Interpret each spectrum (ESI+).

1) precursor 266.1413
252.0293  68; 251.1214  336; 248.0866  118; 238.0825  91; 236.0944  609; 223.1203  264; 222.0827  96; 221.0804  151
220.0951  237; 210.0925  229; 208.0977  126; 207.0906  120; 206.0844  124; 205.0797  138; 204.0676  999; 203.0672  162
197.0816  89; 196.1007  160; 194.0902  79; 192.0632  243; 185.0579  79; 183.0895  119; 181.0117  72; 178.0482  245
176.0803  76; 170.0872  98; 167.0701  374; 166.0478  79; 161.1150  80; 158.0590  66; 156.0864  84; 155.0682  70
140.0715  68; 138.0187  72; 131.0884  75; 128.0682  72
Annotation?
By mass alone: 140.0715 C7H10NO2+. No formula scored well. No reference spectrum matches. Retention 2.7 min.

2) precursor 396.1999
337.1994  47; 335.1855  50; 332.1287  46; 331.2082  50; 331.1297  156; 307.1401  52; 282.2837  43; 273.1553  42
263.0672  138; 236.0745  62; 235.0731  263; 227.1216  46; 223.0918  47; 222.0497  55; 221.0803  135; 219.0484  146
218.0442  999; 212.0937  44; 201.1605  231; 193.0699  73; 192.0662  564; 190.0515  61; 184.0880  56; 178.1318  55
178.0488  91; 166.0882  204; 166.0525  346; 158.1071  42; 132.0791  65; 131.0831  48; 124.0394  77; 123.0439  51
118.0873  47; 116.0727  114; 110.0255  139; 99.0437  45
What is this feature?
Tentative composition C20H30NO7+. This scan alone may not settle the call. Retention 3.0 min.

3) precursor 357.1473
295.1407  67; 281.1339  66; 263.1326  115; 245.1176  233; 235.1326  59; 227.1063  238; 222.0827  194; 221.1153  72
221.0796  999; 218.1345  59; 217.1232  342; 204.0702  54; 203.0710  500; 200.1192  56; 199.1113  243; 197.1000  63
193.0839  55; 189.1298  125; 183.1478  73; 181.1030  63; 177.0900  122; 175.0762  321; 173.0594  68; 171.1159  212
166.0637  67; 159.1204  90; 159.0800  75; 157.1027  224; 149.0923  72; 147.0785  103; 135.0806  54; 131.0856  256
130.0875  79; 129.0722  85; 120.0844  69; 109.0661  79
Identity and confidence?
By mass alone: 149.0923 C5H13N2O3+, 131.0856 C10H11+. No formula scored well. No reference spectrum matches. Retention 3.0 min.

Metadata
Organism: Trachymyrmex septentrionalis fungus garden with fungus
Acquired on: maXis
Strain: JKS1884
Material: fungus garden
Method: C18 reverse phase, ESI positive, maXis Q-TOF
Extract: dichloromethane-methanol 2:1
Study: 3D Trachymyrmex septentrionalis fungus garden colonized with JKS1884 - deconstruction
